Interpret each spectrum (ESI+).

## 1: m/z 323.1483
60.0627 (13) 69.0335 (7)(C4H5O+) 71.0493 (14)(C4H7O+) 147.0807 (13)(C10H11O+) 149.0596 (7)(C9H9O2+) 149.0964 (15)(C10H13O+) 159.0807 (19)(C11H11O+) 161.0595 (22)(C10H9O2+) 161.0963 (12)(C11H13O+) 171.1165 (7)(C13H15+) 177.0910 (32)(C11H13O2+) 189.0908 (7)(C12H13O2+) 189.1272 (12)(C13H17O+) 199.1118 (30)(C14H15O+) 205.0859 (23)(C12H13O3+) 208.8828 (12) 217.1228 (27)(C14H17O2+) 221.9145 (15) 223.0964 (37)(C12H15O4+) 226.8929 (23) 227.1062 (7)(C15H15O2+) 241.0626 (14) 245.1169 (23)(C15H17O3+) 251.8919 (25) 252.8724 (100) 263.1279 (17)(C15H19O4+) 277.1433 (11)(C16H21O4+) 280.8673 (12)
Call: Best ion formula, uncertain: C17H23O6+. Elutes at 13 s.

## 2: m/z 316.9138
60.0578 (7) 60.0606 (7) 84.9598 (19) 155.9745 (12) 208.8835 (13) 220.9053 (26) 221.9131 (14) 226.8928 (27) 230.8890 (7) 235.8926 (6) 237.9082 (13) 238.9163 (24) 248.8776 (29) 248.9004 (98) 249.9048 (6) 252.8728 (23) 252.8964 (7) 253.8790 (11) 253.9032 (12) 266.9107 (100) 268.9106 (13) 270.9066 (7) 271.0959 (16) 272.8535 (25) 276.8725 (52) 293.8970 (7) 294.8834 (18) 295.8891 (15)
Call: Likely inorganic or metal-containing ion. Elutes at 13 s.

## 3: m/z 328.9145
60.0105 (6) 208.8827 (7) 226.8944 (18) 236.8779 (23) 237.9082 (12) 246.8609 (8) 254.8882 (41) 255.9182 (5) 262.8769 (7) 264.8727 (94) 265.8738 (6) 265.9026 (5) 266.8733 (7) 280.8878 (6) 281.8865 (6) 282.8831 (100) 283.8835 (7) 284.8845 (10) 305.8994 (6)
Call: Likely inorganic or metal-containing ion. Elutes at 16 s.

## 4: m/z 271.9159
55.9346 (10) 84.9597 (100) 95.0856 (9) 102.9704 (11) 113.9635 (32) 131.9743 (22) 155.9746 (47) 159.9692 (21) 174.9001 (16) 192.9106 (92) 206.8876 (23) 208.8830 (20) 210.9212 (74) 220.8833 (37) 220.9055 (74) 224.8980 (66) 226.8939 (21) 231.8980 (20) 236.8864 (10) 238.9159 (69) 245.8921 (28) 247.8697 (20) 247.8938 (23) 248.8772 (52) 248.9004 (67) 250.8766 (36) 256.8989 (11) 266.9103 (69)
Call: Likely inorganic or metal-containing ion. Elutes at 18 s.

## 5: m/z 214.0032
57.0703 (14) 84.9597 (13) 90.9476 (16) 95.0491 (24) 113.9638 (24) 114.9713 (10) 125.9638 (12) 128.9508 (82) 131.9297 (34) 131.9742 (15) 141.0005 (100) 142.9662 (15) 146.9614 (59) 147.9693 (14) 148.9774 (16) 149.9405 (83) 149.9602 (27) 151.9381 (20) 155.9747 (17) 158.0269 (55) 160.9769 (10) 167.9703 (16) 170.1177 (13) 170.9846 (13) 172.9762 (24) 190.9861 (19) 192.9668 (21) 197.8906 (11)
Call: Likely inorganic or metal-containing ion. Elutes at 21 s.

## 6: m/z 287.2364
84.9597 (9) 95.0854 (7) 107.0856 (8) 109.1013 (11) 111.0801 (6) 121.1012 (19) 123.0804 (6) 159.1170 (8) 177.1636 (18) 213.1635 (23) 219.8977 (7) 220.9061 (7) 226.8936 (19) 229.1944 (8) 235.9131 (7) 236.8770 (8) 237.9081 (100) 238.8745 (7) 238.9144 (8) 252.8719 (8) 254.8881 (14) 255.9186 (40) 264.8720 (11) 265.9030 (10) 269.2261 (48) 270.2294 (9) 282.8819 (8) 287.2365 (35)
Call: Ion formula C20H31O+; adduct and structure open. Much of the strong signal is not assigned to this ion. Elutes at 23 s.

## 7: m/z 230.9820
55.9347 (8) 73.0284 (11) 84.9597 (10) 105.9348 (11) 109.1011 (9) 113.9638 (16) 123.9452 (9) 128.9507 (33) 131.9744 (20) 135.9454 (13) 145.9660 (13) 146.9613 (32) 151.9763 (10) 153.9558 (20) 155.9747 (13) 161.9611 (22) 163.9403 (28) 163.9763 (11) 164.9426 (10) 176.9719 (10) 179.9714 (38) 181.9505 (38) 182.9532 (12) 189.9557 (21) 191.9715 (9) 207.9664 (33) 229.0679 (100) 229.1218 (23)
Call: Likely inorganic or metal-containing ion. Elutes at 23 s.

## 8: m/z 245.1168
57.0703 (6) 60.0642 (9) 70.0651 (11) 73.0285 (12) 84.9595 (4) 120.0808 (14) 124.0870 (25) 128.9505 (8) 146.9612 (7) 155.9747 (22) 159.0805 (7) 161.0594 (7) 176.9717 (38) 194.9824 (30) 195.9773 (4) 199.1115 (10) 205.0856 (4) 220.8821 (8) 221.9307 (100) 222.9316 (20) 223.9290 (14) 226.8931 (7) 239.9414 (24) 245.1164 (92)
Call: By mass alone: 124.0870 C6H10N3+, 120.0808 C8H10N+, 73.0285 C3H5O2+, 70.0651 C4H8N+, 57.0703 C4H9+. Elutes at 26 s.

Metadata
Listed for the study as a whole: Alternaria sp. CIGOM4, Penicillium echinulatum CONTIG4, Biatriospora sp. CIGOM2, Penicillium sp. CIGOM10
Instrument: Q Exactive Plus
Material: rice culture organic extract
Project: CIGOM SELECTED 15 g 20210726 MASSIVE
Accession: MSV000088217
